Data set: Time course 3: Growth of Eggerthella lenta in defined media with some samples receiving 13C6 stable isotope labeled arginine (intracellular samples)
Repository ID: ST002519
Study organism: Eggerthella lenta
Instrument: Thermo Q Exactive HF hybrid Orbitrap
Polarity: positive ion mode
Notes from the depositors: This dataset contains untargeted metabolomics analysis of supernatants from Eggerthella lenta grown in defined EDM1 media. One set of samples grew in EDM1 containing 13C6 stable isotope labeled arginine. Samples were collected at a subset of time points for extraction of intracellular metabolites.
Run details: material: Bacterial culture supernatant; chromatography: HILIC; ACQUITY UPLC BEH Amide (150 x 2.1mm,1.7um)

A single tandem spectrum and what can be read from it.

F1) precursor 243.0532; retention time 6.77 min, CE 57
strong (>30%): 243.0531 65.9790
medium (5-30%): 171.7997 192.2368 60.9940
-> Composition C11H12KN2O2+; not identified further. Another ion of the same compound would help confirm this. Some main peaks are unassigned, so the spectrum may be mixed.
